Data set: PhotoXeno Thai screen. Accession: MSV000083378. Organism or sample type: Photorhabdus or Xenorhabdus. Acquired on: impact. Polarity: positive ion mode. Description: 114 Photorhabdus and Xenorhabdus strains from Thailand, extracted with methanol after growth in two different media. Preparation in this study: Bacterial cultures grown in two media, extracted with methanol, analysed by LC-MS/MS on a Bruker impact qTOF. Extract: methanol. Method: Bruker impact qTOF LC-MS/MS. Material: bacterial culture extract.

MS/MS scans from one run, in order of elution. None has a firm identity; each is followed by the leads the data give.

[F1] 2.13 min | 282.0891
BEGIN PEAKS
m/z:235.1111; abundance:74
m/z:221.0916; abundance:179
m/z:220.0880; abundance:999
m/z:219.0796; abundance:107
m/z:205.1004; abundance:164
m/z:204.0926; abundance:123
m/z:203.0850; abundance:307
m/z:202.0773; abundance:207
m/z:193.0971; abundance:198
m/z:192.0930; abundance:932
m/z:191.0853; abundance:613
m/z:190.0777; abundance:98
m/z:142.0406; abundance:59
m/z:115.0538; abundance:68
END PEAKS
Probably not a sample metabolite as such: calcium adduct ion, CaC16H18O2+.

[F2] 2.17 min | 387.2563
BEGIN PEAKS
m/z:373.1964; abundance:105
m/z:355.1866; abundance:353
m/z:307.1652; abundance:330
m/z:248.1496; abundance:106; annotation:C11H22NO5+
m/z:246.1816; abundance:91
m/z:231.1414; abundance:69
m/z:230.1389; abundance:999; annotation:C11H20NO4+
m/z:229.1550; abundance:122
m/z:212.1281; abundance:151; annotation:C11H18NO3+
m/z:181.0464; abundance:77
m/z:164.1069; abundance:94; annotation:C10H14NO+
m/z:147.1124; abundance:179; annotation:C6H15N2O2+
m/z:130.0859; abundance:77; annotation:C6H12NO2+
m/z:116.0700; abundance:237; annotation:C5H10NO2+
END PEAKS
Ion C18H35N4O5+, likely [M+H]+ of C18H34N4O5; structure open. Likely class: Polypeptides. This scan alone may not settle the call.
Structure candidates for C18H34N4O5 [M+H]+, most likely first: CC(=O)NC(C(=O)NC(C(=O)NC(CCCCN)C(=O)O)C(C)C)C(C)C (in silico), p=12% | none of these, p=88%

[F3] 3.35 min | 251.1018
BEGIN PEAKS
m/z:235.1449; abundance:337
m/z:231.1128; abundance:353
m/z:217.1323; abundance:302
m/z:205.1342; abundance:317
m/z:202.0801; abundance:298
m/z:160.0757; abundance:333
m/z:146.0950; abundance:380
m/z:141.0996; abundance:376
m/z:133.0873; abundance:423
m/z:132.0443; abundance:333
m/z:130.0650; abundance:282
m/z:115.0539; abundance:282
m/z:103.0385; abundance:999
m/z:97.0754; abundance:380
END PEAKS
Ranked ion formulas (unconfirmed): C12H15N2O4+ 0.45.
